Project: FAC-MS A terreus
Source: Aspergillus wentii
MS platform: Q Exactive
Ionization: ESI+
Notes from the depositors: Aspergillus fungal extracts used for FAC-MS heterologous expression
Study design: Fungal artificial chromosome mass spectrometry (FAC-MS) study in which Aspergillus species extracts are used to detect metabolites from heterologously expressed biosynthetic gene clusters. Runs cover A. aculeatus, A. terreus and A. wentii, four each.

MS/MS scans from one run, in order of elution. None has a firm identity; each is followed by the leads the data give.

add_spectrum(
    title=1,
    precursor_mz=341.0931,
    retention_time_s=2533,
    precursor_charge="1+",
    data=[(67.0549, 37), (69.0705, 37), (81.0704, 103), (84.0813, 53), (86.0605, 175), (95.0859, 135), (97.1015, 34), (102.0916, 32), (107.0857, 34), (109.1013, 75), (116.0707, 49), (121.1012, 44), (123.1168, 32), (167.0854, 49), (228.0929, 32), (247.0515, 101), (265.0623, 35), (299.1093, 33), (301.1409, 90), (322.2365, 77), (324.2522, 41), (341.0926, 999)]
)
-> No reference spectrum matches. No confident formula. Low-mass fragments fit 123.1168 C9H15+, 116.0707 C5H10NO2+, 109.1013 C8H13+, 107.0857 C8H11+, 102.0916 C5H12NO+, 97.1015 C7H13+.

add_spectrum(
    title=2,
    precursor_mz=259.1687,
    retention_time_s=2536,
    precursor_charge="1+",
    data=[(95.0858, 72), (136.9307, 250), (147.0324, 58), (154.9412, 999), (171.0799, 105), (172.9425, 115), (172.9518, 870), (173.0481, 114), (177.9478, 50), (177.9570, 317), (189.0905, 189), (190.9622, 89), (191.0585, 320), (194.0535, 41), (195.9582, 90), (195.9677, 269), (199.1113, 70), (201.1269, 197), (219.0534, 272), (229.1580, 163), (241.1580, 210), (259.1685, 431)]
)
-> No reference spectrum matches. No confident formula. Low-mass fragments fit 171.0799 C12H11O+, 95.0858 C7H11+.

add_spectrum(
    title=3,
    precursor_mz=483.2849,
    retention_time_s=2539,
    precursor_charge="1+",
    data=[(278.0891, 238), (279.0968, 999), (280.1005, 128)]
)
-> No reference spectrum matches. No confident formula.

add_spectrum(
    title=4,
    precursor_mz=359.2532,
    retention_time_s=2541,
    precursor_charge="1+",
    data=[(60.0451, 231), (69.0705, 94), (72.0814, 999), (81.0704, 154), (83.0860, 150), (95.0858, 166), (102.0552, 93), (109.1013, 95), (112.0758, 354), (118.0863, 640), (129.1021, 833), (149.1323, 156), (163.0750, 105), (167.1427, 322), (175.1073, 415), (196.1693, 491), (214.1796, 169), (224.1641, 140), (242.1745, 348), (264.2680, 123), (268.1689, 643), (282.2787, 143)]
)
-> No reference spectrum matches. No confident formula. Low-mass fragments fit 167.1427 C11H19O+, 149.1323 C11H17+, 129.1021 C6H13N2O+, 118.0863 C5H12NO2+, 112.0758 C6H10NO+, 109.1013 C8H13+, 102.0552 C4H8NO2+, 95.0858 C7H11+.

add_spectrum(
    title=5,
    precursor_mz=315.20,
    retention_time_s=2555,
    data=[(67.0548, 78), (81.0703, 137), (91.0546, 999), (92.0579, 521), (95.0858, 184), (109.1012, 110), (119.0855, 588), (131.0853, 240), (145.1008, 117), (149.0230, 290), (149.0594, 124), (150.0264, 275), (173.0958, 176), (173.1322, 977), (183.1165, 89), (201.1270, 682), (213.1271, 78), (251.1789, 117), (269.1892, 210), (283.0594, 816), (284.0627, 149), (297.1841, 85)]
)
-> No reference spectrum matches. No confident formula. Low-mass fragments fit 109.1012 C8H13+, 95.0858 C7H11+, 91.0546 C7H7+. Possible markers: 91.0546 (benzyl or tropylium).

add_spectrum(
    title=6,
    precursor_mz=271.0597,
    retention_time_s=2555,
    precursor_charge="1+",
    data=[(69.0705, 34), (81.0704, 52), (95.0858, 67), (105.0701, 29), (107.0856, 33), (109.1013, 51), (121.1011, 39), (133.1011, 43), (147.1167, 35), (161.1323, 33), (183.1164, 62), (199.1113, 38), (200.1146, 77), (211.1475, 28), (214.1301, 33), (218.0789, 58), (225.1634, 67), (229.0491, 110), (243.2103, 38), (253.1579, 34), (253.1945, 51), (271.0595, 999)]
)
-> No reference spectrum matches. No confident formula. Low-mass fragments fit 105.0701 C8H9+.

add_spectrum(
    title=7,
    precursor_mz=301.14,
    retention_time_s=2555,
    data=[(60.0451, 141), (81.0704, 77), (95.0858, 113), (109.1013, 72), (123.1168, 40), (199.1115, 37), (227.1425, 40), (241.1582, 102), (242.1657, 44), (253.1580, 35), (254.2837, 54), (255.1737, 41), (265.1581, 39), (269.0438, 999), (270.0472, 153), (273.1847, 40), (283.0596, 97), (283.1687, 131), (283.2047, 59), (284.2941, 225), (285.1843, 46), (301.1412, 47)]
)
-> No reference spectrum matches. No confident formula. Low-mass fragments fit 109.1013 C8H13+, 95.0858 C7H11+.

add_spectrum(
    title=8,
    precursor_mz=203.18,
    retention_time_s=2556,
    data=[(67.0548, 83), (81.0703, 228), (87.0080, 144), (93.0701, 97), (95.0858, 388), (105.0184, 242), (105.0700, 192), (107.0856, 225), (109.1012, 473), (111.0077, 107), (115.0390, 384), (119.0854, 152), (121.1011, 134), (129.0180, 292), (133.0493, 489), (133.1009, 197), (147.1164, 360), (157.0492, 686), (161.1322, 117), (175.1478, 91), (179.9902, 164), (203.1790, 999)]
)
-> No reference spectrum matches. No confident formula. Low-mass fragments fit 161.1322 C12H17+, 147.1164 C11H15+, 133.1009 C10H13+, 119.0854 C9H11+, 109.1012 C8H13+, 107.0856 C8H11+, 105.0700 C8H9+, 95.0858 C7H11+, 93.0701 C7H9+.

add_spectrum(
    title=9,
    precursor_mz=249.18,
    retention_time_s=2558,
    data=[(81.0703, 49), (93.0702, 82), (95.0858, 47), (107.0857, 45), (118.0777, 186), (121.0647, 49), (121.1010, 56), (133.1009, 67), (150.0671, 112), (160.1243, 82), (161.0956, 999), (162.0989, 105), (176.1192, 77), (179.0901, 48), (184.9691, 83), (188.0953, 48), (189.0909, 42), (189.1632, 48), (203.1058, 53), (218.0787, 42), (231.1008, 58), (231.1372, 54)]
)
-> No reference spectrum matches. No confident formula.

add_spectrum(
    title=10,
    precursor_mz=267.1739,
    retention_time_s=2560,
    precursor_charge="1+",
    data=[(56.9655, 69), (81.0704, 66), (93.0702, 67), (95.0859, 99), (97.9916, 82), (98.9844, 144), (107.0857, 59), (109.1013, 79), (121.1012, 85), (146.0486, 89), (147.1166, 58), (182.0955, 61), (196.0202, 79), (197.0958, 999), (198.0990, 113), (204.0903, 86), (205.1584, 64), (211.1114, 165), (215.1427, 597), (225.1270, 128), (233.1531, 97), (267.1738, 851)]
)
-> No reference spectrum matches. No confident formula. Low-mass fragments fit 147.1166 C11H15+, 109.1013 C8H13+, 107.0857 C8H11+, 95.0859 C7H11+, 93.0702 C7H9+.

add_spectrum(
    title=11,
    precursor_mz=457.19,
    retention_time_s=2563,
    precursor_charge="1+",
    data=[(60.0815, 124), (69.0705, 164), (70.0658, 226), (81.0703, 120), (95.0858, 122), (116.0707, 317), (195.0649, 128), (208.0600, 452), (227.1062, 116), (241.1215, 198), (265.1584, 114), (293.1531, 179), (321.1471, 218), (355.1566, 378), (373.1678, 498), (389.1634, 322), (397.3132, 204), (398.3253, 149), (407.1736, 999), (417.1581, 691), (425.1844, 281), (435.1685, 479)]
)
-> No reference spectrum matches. No confident formula. Low-mass fragments fit 116.0707 C5H10NO2+, 95.0858 C7H11+.

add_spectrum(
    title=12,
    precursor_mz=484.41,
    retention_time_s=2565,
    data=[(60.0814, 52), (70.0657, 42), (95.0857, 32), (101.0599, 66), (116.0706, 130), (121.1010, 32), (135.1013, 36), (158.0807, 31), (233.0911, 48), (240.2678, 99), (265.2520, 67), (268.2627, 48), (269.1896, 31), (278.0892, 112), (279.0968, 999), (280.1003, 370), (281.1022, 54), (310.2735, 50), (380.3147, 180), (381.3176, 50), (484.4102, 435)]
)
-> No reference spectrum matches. No confident formula. Low-mass fragments fit 116.0706 C5H10NO2+, 101.0599 C5H9O2+.

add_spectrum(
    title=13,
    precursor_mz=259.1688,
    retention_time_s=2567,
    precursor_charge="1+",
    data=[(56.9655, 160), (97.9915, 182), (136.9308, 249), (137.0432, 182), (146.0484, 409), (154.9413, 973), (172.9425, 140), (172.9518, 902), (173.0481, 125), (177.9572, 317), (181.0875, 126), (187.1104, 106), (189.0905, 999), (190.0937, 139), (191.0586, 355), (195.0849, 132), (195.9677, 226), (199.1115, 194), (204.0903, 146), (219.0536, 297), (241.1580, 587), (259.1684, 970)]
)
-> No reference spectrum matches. No confident formula.

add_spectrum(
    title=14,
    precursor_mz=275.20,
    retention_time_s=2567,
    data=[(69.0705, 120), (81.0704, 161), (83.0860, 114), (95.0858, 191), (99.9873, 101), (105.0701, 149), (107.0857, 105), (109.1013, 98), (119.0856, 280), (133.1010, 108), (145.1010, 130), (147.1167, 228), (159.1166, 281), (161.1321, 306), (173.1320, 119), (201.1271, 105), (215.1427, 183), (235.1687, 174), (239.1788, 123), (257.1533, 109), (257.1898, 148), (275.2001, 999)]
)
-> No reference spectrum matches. No confident formula. Low-mass fragments fit 173.1320 C13H17+, 161.1321 C12H17+, 159.1166 C12H15+, 147.1167 C11H15+, 145.1010 C11H13+, 133.1010 C10H13+, 119.0856 C9H11+, 109.1013 C8H13+, 107.0857 C8H11+, 105.0701 C8H9+, 95.0858 C7H11+.

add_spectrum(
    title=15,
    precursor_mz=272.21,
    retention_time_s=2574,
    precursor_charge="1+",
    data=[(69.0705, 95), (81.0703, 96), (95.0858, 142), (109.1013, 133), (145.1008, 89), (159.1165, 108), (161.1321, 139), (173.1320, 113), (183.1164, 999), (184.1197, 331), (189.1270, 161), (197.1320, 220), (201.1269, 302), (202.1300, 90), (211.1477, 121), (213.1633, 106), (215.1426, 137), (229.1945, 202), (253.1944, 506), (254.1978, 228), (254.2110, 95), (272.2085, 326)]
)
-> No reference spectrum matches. No confident formula. Low-mass fragments fit 173.1320 C13H17+, 161.1321 C12H17+, 159.1165 C12H15+, 145.1008 C11H13+, 109.1013 C8H13+, 95.0858 C7H11+.

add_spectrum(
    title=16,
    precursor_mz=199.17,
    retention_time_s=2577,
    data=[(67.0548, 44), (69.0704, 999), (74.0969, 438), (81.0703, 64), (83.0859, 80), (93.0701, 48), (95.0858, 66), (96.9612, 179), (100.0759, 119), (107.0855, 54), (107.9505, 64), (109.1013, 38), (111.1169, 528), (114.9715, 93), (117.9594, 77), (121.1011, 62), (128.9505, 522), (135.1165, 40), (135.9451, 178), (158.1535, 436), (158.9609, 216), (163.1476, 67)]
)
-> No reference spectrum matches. No confident formula. Low-mass fragments fit 111.1169 C8H15+, 95.0858 C7H11+.

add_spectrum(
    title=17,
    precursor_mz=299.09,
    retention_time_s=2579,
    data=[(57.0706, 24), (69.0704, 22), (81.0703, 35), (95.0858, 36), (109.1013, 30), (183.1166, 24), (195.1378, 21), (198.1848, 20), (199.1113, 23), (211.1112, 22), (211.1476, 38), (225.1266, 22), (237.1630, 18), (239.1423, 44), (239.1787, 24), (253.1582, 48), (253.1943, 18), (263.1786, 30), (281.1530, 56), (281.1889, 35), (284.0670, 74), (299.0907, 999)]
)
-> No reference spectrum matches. No confident formula. Low-mass fragments fit 109.1013 C8H13+, 95.0858 C7H11+.

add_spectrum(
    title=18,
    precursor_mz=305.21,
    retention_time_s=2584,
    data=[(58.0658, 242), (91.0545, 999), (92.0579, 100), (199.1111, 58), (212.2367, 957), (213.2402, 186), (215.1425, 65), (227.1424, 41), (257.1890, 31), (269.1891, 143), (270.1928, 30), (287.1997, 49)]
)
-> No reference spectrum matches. No confident formula. Low-mass fragments fit 91.0545 C7H7+. Possible markers: 91.0545 (benzyl or tropylium).

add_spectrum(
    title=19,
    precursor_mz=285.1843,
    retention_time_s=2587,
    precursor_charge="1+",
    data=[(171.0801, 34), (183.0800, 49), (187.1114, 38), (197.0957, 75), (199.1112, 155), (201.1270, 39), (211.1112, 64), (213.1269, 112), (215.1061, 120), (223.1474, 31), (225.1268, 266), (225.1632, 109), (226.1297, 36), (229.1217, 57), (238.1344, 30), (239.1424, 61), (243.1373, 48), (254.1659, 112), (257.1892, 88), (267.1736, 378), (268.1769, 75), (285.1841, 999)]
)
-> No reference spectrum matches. No confident formula.

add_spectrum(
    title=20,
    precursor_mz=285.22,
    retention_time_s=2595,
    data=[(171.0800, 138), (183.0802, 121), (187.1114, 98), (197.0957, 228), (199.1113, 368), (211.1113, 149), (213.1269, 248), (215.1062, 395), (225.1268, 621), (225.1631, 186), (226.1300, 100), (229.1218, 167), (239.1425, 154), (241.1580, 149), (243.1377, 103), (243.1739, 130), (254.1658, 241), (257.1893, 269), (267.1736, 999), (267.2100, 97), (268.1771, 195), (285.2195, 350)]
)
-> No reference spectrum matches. No confident formula.

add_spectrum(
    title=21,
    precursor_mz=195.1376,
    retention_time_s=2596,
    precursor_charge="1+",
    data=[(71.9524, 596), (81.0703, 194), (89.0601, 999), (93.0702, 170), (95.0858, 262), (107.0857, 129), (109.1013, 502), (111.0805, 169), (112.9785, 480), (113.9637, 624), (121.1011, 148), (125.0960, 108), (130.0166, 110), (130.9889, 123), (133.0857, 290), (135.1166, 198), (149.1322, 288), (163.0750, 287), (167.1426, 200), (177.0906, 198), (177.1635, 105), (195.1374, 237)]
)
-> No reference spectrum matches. No confident formula. Low-mass fragments fit 167.1426 C11H19O+, 149.1322 C11H17+, 135.1166 C10H15+, 125.0960 C8H13O+, 111.0805 C7H11O+, 109.1013 C8H13+, 107.0857 C8H11+, 95.0858 C7H11+, 93.0702 C7H9+, 89.0601 C4H9O2+. Possible markers: 89.0601 (polyethylene glycol unit).

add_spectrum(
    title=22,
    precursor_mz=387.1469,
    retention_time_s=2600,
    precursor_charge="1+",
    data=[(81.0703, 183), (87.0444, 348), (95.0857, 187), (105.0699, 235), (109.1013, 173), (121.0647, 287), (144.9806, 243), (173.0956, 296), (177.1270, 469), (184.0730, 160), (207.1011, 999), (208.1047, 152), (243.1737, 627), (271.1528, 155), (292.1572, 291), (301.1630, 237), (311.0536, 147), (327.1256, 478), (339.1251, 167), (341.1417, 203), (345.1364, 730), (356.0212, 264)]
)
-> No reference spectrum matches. No confident formula. Low-mass fragments fit 121.0647 C8H9O+, 109.1013 C8H13+, 105.0699 C8H9+, 95.0857 C7H11+, 87.0444 C4H7O2+.
